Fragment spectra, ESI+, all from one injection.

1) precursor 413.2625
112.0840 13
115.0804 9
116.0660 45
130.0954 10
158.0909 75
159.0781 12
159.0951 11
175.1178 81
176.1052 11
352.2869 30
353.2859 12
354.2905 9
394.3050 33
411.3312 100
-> Tentative composition C24H38NaO4+. This scan alone may not settle the call. Some main peaks are unassigned, so the spectrum may be mixed. Observed at 314 s.

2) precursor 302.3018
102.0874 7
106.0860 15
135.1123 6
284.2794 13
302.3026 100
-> Tentative composition C18H40NO2+. Observed at 312 s.

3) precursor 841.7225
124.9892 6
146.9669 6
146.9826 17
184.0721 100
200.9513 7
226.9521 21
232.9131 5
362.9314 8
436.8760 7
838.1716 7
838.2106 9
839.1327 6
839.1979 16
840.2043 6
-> A weak lead: SM 44:2;O2, C49H97N2O6P, [M+H]+. This scan alone may not settle the call. Estimated probability 0.62. Observed at 506 s.

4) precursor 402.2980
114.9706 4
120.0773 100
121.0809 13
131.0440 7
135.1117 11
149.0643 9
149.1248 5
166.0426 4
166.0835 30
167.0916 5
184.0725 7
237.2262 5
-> A weak lead: FA 16:1 amide of phenylalanine, C25H39NO3, [M+H]+. Estimated probability 0.50. Observed at 425 s.

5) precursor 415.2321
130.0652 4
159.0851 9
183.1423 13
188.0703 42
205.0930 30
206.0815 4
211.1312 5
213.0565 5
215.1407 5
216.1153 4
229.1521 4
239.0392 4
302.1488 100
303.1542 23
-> Main product ions: 211.1312 C12H19O3+, 205.0930 C6H13N4O4+, 188.0703 C11H10NO2+, 159.0851 C5H11N4O2+. Tentatively CCC(C)C(N)C(=O)N1CCCC1C(=O)NC(Cc1c[nH]c2ccccc12)C(=O)O or a related isomer (C22H30N4O4, [M+H]+). Likely class: Carboxylic acids and derivatives. Estimated probability 0.52. Observed at 197 s.
Chance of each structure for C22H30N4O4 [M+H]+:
CCC(C)C(N)C(=O)N1CCCC1C(=O)NC(Cc1c[nH]c2ccccc12)C(=O)O (0.24)
CC(C)CC(N)C(=O)N1CCCC1C(=O)NC(Cc1c[nH]c2ccccc12)C(=O)O (0.16)
not listed (0.60)

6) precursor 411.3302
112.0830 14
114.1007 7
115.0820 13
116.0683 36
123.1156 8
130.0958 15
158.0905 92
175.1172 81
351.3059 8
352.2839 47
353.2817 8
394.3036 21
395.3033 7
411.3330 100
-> Precursor loses NH3 to 394.3036. A weak lead: FA 16:1 amide of arginine, C22H42N4O3, [M+H]+. Estimated probability 0.62. Observed at 315 s.

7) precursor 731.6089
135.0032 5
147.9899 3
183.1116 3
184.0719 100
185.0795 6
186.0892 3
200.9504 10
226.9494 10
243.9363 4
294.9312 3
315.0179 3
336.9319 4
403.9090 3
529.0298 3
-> Tentative composition C41H84N2O6P+. This scan alone may not settle the call. Estimated probability 0.53. Observed at 507 s.

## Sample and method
Source given for the study: animalia
MS platform: maXis
Preparation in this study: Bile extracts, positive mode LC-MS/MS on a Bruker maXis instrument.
Method: positive mode LC-MS/MS, maXis
Material: bile
Data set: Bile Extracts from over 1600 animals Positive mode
